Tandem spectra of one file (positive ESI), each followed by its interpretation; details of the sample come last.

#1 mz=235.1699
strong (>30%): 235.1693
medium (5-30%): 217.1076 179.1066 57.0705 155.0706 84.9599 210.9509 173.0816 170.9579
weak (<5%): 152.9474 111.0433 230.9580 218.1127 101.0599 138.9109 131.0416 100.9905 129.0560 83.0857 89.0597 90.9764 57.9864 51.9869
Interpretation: Composition C15H23O2+; not identified further. It comes off at 2.4 min.

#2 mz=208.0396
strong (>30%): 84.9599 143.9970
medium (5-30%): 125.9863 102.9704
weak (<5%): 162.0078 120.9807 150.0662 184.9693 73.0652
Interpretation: Reads as calcium adduct ion (CaC7H10N3O2+). Confidence 0.80. It comes off at 2.4 min.

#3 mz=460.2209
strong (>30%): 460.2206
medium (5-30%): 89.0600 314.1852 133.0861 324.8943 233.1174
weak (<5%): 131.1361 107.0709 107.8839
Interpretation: Best ion formula, uncertain: C25H31N3NaO4+. Confidence 0.50. It comes off at 2.3 min.
Assigned peaks: 107.0709 = C4H11O3+; 233.1174 = C14H17O3+; 460.2206 = C25H31N3NaO4+ (precursor)

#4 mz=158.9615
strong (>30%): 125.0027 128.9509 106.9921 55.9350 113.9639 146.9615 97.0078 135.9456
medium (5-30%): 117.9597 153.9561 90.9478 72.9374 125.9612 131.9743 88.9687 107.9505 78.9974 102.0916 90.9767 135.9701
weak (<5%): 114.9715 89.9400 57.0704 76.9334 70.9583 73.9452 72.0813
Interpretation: Likely inorganic or metal-containing ion. Confidence 0.80. It comes off at 2.5 min.

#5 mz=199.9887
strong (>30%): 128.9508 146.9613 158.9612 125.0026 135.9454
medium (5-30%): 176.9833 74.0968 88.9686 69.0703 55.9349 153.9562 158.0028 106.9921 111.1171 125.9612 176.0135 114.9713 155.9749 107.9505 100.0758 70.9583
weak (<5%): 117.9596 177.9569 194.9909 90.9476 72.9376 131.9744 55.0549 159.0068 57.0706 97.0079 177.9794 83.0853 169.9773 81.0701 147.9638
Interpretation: Likely inorganic or metal-containing ion. Confidence 0.80. It comes off at 2.5 min.

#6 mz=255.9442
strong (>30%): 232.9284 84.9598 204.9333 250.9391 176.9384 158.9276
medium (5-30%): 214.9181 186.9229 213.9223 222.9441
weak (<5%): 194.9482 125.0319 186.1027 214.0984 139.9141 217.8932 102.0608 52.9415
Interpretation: Likely inorganic or metal-containing ion. Confidence 0.80. It comes off at 2.4 min.

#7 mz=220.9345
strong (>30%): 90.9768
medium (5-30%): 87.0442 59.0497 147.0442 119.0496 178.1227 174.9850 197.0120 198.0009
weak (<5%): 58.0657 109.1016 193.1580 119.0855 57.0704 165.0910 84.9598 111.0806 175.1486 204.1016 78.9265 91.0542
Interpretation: Formula: undetermined. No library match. It comes off at 2.4 min.

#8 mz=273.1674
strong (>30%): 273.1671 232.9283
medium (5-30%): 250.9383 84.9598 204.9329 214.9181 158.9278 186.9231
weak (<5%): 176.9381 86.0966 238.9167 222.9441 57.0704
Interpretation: Likely inorganic or metal-containing ion. Confidence 0.80. It comes off at 2.4 min.

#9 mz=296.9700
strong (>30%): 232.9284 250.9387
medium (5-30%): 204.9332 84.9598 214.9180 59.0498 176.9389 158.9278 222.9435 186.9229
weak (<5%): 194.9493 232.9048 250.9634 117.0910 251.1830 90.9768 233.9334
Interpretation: Likely inorganic or metal-containing ion. Confidence 0.80. It comes off at 2.5 min.

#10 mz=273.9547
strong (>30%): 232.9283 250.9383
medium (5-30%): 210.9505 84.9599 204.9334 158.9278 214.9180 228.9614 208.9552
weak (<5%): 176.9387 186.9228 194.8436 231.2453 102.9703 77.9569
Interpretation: Likely inorganic or metal-containing ion. Confidence 0.80. It comes off at 2.4 min.

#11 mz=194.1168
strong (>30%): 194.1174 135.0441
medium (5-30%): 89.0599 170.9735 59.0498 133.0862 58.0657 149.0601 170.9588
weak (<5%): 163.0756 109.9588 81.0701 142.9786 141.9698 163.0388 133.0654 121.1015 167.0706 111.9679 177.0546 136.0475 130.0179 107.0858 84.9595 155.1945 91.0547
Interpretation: Ion C11H16NO2+, likely [M+H]+ of C11H15NO2; structure open. Confidence 0.80. It comes off at 2.2 min.
Candidates for C11H15NO2 [M+H]+, with the chance of each: CNC(C)Cc1cccc(C(=O)O)c1 (in silico): 0.09; 4-[2-(methylamino)propyl]benzoic acid, CNC(C)Cc1ccc(C(=O)O)cc1: 0.07; other: 0.84
Assigned peaks: 58.0657 = C3H8N+; 59.0498 = C3H7O+; 81.0701 = C6H9+; 91.0547 = C7H7+; 107.0858 = C8H11+ loss of C3H5NO2; 121.1015 = C9H13+ loss of C2H3NO2; 133.0654 = C9H9O+ loss of C2H7NO; 135.0441 = C8H7O2+ loss of C3H9N; 149.0601 = C9H9O2+ loss of C2H7N; 163.0756 = C10H11O2+ loss of CH5N; 194.1174 = C11H16NO2+ (precursor)

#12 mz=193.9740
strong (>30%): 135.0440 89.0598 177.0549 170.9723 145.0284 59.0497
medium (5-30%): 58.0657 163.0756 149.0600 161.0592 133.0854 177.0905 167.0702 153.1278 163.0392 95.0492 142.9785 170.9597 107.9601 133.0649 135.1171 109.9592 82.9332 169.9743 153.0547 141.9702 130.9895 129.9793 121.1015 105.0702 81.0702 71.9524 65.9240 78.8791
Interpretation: Formula: undetermined. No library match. It comes off at 2.5 min.

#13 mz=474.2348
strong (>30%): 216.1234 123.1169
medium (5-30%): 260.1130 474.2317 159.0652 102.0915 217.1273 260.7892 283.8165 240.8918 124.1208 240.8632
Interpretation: Best ion formula, uncertain: C22H36NO10+. Confidence 0.50. It comes off at 2.3 min.
Assigned peaks: 102.0915 = C5H12NO+; 123.1169 = C9H15+; 159.0652 = C7H11O4+; 216.1234 = C10H18NO4+; 260.1130 = C11H18NO6+; 474.2317 = C22H36NO10+ (precursor)

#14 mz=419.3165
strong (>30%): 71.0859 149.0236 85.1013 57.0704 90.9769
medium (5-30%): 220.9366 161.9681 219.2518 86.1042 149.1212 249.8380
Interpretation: Ion C26H43O4+, likely [M+H]+ of C26H42O4; structure open. Likely class: Benzene and substituted derivatives. Confidence 0.96. It comes off at 2.2 min.
Candidates for C26H42O4 [M+H]+, with the chance of each: Diisononyl phthalate, CC(C)CCCCCCOC(=O)c1ccccc1C(=O)OCCCCCCC(C)C: 0.30; Bis(3,5,5-trimethylhexyl) phthalate, CC(CCOC(=O)c1ccccc1C(=O)OCCC(C)CC(C)(C)C)CC(C)(C)C: 0.05; bis(2,4-dimethylheptyl) benzene-1,2-dicarboxylate, CCCC(C)CC(C)COC(=O)c1ccccc1C(=O)OCC(C)CC(C)CCC: 0.03; other: 0.62
Assigned peaks: 57.0704 = C4H9+; 71.0859 = C5H11+; 85.1013 = C6H13+; 149.0236 = C8H5O3+

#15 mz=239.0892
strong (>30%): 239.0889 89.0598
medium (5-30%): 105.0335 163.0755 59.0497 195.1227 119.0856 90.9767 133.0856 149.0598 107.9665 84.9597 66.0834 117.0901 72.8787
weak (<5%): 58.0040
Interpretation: Ion C10H16NaO5+, likely [M+Na]+ of C10H16O5; structure open. A better scan would help confirm this. Confidence 0.72. It comes off at 2.1 min.
Assigned peaks: 59.0497 = C3H7O+; 89.0598 = C4H9O2+; 105.0335 = C7H5O+; 117.0901 = C6H13O2+; 119.0856 = C9H11+; 133.0856 = C6H13O3+; 149.0598 = C9H9O2+ loss of CH7NaO3; 163.0755 = C10H11O2+ loss of H5NaO3; 239.0889 = C10H16NaO5+ (precursor)

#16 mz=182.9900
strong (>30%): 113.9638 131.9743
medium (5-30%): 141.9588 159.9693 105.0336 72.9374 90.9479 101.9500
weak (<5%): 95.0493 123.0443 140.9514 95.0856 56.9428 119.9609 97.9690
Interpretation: Likely inorganic or metal-containing ion. Confidence 0.80. It comes off at 2.3 min.

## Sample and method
Mass spectrometer: Q Exactive
Treatment: control diet
Run type: medium control
Material: food
Data set: ONR RatStudy
MassIVE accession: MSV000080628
